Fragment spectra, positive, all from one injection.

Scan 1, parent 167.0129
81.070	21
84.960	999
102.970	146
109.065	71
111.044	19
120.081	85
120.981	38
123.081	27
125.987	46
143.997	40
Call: Likely inorganic or metal-containing ion. Observed at 148 s.

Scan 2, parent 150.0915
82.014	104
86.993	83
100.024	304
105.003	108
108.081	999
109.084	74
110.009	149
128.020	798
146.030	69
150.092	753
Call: Losses from the precursor: C2H2O to 108.081. Likely formula C9H11NO ([M+H]+, ion C9H12NO+). Observed at 148 s.

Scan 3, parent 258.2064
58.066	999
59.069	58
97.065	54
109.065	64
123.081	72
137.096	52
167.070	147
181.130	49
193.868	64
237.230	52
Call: Likely formula C14H27NO3 ([M+H]+, ion C14H28NO3+). Observed at 148 s.
Possible structures for C14H27NO3 [M+H]+ (probability): tert-butyl N-cyclohexyl-N-(3-hydroxypropyl)carbamate, CC(C)(C)OC(=O)N(CCCO)C1CCCCC1: 0.11; none of these: 0.89

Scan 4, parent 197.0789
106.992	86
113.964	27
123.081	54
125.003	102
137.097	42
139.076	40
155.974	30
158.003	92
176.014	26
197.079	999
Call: No formula scored well. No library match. Observed at 149 s.

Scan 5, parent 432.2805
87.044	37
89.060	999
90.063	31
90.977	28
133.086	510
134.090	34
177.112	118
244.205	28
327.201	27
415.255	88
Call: Likely Nonaethylene glycol, OCCOCCOCCOCCOCCOCCOCCOCCOCCO (C18H38O10, [M+NH4]+). Observed at 149 s.
Possible structures for C18H38O10 [M+NH4]+ (probability): Nonaethylene glycol, OCCOCCOCCOCCOCCOCCOCCOCCOCCO: 0.87; none of these: 0.13

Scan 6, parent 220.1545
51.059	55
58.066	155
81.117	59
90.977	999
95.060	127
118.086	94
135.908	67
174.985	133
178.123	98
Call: Ion formula C10H22NO4+; adduct and structure open. This scan alone may not settle the call. Some main peaks are unassigned, so the spectrum may be mixed. Observed at 149 s.

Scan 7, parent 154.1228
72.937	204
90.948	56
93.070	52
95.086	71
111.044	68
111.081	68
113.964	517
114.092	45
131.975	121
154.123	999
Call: Likely inorganic or metal-containing ion. Observed at 150 s.

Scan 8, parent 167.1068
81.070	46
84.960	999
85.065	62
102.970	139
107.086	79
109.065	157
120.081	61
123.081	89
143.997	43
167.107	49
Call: Likely formula C10H14O2 ([M+H]+, ion C10H15O2+). Some main peaks are unassigned, so the spectrum may be mixed. Observed at 151 s.

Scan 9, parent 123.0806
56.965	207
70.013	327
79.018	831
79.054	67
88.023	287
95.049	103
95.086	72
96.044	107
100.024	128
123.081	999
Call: Losses from the precursor: C2H4 to 95.049. Likely formula C8H10O ([M+H]+, ion C8H11O+). Observed at 152 s.

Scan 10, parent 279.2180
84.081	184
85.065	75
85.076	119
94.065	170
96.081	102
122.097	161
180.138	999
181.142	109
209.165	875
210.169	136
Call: Likely formula C15H26N4O ([M+H]+, ion C15H27N4O+). Observed at 152 s.

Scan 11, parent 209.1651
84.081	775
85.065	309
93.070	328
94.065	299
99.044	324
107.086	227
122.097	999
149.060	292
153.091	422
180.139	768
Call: Likely formula C12H20N2O ([M+H]+, ion C12H21N2O+). Observed at 152 s.

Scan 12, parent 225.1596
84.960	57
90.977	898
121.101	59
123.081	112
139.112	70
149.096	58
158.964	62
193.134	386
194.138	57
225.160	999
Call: Losses from the precursor: CH4O to 193.134. Ion formula C12H21N2O2+; adduct and structure open. This scan alone may not settle the call. Observed at 153 s.

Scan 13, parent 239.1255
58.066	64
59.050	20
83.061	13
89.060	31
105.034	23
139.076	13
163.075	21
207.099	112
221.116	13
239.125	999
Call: Losses from the precursor: H2O to 221.116, CH4O to 207.099. Best ion formula, uncertain: C11H20NaO4+. This scan alone may not settle the call. Observed at 154 s.

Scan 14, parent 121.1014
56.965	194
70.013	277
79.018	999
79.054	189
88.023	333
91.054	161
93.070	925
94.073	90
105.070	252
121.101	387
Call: Losses from the precursor: C2H4 to 93.070, C3H6 to 79.054. Ion formula C9H13+; adduct and structure open. This scan alone may not settle the call. Observed at 154 s.

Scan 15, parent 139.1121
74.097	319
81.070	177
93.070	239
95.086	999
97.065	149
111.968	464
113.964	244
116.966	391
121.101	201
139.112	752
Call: Losses from the precursor: H2O to 121.101, C3H6 to 97.065, C2H6O to 93.070. Best ion formula, uncertain: C9H15O+. This scan alone may not settle the call. Observed at 154 s.

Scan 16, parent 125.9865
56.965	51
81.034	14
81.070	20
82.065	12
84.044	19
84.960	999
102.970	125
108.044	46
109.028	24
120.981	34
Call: Probably not a sample metabolite as such: calcium adduct ion, CaC3H4NO2+. Observed at 155 s.

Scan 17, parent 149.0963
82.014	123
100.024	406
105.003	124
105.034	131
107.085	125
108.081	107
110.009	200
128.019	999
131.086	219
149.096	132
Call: Losses from the precursor: H2O to 131.086, C2H2O to 107.085. Ion formula C10H13O+; adduct and structure open. Some main peaks are unassigned, so the spectrum may be mixed. Observed at 155 s.

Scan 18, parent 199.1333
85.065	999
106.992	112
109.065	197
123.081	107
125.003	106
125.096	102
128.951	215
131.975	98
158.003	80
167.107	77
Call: Likely formula C11H18O3 ([M+H]+, ion C11H19O3+). Observed at 155 s.

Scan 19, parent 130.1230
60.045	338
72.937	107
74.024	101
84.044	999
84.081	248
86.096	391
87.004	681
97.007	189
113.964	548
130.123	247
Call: Losses from the precursor: C2H6O to 84.081. Best ion formula, uncertain: C7H16NO+. Some main peaks are unassigned, so the spectrum may be mixed. Observed at 157 s.

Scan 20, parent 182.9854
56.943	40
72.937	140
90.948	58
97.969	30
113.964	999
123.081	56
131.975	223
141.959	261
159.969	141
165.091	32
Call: Likely inorganic or metal-containing ion. Observed at 157 s.

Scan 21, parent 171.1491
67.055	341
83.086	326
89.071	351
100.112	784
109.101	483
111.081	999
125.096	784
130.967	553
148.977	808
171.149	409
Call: Likely formula C9H18N2O ([M+H]+, ion C9H19N2O+). Observed at 159 s.

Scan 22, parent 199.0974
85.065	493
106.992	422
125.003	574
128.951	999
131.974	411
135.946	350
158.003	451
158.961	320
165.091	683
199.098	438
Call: Ion formula C10H15O4+; adduct and structure open. This scan alone may not settle the call. Some main peaks are unassigned, so the spectrum may be mixed. Observed at 159 s.

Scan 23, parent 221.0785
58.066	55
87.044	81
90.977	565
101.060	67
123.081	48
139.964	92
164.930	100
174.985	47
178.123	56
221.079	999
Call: Best ion formula, uncertain: C10H14NaO4+. Another ion of the same compound would help confirm this. Observed at 159 s.

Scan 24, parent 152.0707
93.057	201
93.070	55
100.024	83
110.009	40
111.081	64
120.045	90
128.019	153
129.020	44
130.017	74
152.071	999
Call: Losses from the precursor: CH4O to 120.045. Likely formula C8H9NO2 ([M+H]+, ion C8H10NO2+). Observed at 159 s.

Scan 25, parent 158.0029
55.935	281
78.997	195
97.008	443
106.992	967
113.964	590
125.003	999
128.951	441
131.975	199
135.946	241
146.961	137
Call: Probably not a sample metabolite as such: iron adduct ion, FeC5H10O2+. This scan alone may not settle the call. Observed at 160 s.

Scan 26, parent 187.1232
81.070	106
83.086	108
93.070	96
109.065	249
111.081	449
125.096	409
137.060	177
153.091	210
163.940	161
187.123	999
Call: Fragments with one fitting formula: 93.070 C7H9+, 83.086 C6H11+, 81.070 C6H9+. No formula scored well. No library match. Observed at 162 s.

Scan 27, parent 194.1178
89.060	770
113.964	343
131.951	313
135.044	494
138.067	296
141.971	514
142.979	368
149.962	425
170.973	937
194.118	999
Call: Losses from the precursor: C3H9N to 135.044. Best ion formula, uncertain: C11H16NO2+. This scan alone may not settle the call. Some main peaks are unassigned, so the spectrum may be mixed. Observed at 162 s.

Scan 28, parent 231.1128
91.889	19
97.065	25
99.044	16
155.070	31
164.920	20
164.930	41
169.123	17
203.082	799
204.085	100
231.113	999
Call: Losses from the precursor: C2H4 to 203.082. Likely formula C13H14N2O2 ([M+H]+, ion C13H15N2O2+). Observed at 163 s.

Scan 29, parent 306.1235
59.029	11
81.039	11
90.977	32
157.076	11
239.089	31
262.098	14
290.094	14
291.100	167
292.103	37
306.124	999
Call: Fragments with one fitting formula: 157.076 C10H9N2+. Formula candidates: C18H16N3O2+, score 0.21. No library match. Observed at 163 s.

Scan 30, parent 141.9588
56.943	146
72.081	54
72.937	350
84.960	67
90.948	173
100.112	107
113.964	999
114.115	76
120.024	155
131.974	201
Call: Likely inorganic or metal-containing ion. Observed at 163 s.

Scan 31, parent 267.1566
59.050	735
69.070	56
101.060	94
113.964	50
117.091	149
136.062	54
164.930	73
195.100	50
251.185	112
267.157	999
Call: Likely formula C13H24O4 ([M+Na]+, ion C13H24NaO4+). This scan alone may not settle the call. Observed at 165 s.

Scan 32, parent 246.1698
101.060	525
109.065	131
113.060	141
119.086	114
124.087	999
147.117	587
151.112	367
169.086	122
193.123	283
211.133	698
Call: Losses from the precursor: H2O + NH3 to 211.133. Likely formula C12H20O4 ([M+NH4]+, ion C12H24NO4+). Observed at 165 s.

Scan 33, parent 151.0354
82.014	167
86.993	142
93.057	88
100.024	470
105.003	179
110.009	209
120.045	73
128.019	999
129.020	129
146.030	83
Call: Probably not a sample metabolite as such: magnesium adduct ion, MgC5H7N2O2+. Observed at 166 s.

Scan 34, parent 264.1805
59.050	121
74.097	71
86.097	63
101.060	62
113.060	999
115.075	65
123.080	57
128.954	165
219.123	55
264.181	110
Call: Likely formula C12H22O5 ([M+NH4]+, ion C12H26NO5+). Observed at 166 s.

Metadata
Sample metadata: blank injection
